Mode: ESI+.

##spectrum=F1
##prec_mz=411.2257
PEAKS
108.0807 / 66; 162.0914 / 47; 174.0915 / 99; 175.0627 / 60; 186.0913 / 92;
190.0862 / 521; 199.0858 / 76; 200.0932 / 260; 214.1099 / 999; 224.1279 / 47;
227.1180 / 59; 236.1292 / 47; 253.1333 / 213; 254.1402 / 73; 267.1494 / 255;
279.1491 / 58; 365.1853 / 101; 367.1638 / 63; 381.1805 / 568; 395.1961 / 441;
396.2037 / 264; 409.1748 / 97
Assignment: Mass differences fit C2H6O to 365.1853. By mass alone: 108.0807 C7H10N+. tR 19.6 min.

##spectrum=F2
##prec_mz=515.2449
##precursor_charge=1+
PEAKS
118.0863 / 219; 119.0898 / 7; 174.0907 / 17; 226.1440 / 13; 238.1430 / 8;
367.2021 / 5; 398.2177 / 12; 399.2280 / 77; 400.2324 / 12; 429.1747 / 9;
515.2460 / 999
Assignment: Ion formula C23H40NaO11+; adduct and structure open. This ion alone may not settle the call. tR 19.6 min.

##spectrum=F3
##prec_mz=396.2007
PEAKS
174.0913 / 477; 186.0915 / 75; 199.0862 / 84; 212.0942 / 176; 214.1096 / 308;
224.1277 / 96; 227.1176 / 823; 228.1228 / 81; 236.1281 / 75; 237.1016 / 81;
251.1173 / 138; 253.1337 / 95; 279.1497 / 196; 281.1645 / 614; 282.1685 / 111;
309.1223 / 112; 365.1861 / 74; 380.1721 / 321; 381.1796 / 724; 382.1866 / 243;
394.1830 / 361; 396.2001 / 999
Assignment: C23H27N2O4+; most likely C23H26N2O4 as [M+H]+. No structure assigned. The selected precursor is its M+1 isotope peak. tR 19.6 min.

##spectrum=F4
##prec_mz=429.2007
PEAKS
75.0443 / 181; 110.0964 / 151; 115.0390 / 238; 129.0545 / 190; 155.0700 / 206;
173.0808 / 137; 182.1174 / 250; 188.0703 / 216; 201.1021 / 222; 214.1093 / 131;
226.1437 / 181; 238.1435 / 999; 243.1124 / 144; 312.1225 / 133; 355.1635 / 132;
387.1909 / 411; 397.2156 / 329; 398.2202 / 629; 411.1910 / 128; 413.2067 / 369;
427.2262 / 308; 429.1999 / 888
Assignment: Best ion formula, uncertain: C23H29N2O6+. tR 19.6 min.

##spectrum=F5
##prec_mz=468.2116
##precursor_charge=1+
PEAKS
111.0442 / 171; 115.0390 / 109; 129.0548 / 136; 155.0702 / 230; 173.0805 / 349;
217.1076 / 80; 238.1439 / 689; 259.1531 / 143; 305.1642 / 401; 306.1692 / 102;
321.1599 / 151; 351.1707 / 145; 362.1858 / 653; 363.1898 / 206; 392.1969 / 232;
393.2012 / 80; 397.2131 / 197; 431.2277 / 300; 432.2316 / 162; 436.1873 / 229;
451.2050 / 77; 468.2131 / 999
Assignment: Formula candidates: C25H30N3O6+ (score 0.13, explains 90%). Mass differences fit CH4O to 436.1873. By mass alone: 115.0390 C5H7O3+. tR 19.6 min.

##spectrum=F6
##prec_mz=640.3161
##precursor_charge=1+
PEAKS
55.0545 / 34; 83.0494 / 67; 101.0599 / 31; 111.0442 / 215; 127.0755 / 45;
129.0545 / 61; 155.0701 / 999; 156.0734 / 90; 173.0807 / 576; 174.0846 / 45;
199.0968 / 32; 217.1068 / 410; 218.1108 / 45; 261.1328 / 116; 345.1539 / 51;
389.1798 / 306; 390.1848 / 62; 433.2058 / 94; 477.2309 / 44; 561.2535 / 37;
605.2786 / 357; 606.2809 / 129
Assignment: C28H50NO15+; most likely C28H46O15 as [M+NH4]+. No structure assigned. tR 19.6 min.

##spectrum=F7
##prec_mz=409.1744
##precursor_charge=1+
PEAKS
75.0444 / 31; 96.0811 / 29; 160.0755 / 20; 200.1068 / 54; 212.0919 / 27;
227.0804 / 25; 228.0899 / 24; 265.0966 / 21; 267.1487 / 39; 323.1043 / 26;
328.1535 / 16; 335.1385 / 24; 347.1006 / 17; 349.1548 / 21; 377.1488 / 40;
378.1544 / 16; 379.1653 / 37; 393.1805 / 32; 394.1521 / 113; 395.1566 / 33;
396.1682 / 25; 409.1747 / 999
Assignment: C23H25N2O5+; most likely C23H24N2O5 as [M+H]+. No structure assigned. tR 19.6 min.
Structure candidates for C23H24N2O5 [M+H]+, most likely first: Bleekerine, COC(=O)C1=COC(C)C2C[n+]3ccc4c([n-]c5cc(OC)c(OC)cc54)c3CC12, p=15%; other, p=85%

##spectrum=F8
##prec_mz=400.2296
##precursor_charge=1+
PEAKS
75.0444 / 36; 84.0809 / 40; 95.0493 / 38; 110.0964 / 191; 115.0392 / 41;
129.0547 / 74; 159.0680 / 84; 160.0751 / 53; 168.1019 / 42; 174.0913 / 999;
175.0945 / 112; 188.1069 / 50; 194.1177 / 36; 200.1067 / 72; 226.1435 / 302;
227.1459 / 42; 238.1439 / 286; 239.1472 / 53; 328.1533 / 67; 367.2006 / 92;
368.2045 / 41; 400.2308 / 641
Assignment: Likely Mitragynine, CCC1CN2CCc3c([nH]c4cccc(OC)c34)C2CC1C(=COC)C(=O)OC (C23H30N2O4, [M+H]+). The selected precursor is its M+1 isotope peak. tR 19.6 min.

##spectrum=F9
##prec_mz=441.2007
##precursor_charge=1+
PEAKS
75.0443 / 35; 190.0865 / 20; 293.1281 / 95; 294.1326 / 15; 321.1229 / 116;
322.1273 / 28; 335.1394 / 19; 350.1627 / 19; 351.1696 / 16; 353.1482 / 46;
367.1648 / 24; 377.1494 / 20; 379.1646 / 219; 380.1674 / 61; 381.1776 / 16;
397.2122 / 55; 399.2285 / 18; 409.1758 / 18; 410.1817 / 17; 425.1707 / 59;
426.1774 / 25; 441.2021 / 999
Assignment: Formula candidates: C24H29N2O6+ (score 0.15, explains 87%). Mass differences fit CO2 to 397.2122. By mass alone: 75.0443 C3H7O2+. tR 19.6 min.

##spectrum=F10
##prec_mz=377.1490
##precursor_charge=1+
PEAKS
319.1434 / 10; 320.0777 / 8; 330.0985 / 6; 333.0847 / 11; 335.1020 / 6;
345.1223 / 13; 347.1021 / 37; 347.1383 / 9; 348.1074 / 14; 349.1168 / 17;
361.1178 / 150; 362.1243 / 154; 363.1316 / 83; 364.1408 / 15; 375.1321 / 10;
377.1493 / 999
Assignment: Best ion formula, uncertain: C22H21N2O4+. May be an in-source fragment. tR 19.6 min.

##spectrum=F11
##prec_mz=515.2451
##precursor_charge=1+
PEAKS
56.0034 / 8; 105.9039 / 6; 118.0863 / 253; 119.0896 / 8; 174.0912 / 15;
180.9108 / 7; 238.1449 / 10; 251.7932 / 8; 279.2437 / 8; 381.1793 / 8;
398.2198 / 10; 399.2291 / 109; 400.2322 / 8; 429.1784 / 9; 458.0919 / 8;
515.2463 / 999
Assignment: Ion formula C23H40NaO11+; adduct and structure open. This ion alone may not settle the call. tR 19.6 min.

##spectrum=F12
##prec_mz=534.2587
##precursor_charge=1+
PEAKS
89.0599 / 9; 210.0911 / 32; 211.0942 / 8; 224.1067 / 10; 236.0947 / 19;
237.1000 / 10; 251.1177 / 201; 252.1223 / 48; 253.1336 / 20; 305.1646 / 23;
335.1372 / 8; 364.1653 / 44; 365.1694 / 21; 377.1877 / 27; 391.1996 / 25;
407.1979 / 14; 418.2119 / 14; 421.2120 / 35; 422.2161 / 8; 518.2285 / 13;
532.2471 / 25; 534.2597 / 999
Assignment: Best ion formula, uncertain: C30H36N3O6+. tR 19.7 min.

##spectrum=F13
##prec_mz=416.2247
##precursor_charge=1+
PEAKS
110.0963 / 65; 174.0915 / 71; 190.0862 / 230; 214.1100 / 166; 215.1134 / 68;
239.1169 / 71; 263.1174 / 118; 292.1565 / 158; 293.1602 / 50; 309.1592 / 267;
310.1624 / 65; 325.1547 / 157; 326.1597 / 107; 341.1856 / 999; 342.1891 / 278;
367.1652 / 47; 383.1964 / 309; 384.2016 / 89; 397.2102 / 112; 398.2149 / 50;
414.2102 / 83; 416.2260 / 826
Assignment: Tentatively 7-Hydroxymitragynine, CCC1CN2CCC3(O)C(=Nc4cccc(OC)c43)C2CC1C(=COC)C(=O)OC or a related isomer (C23H30N2O5, [M+H]+). The selected precursor is its M+1 isotope peak. tR 19.7 min.

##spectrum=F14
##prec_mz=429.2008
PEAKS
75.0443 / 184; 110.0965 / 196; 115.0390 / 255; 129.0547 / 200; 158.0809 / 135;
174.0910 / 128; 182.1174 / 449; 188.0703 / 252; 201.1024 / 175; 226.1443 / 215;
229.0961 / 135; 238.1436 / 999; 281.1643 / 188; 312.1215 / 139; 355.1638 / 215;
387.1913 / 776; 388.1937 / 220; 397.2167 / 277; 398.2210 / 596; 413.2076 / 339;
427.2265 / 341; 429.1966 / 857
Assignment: Mass differences fit C2H2O to 387.1913. By mass alone: 115.0390 C5H7O3+, 110.0965 C7H12N+, 75.0443 C3H7O2+. tR 19.7 min.

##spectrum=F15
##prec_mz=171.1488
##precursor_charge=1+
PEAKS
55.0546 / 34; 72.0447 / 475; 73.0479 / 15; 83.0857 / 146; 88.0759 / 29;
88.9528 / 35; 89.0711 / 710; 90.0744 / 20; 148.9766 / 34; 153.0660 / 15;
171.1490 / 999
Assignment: C9H19N2O+; most likely C9H18N2O as [M+H]+. No structure assigned. tR 19.7 min.
Structure candidates for C9H18N2O [M+H]+, most likely first: 3-Cyclohexyl-1,1-dimethylurea, CN(C)C(=O)NC1CCCCC1, p=14%; other, p=86%

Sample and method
Species: Mitragyna speciosa
Acquired on: Q Exactive Plus
Strain: red vein
Material: leaf
Method: positive mode, Q Exactive Plus
Dataset: Mitragyna speciosa alkaloid fraction from MeOH crude extract
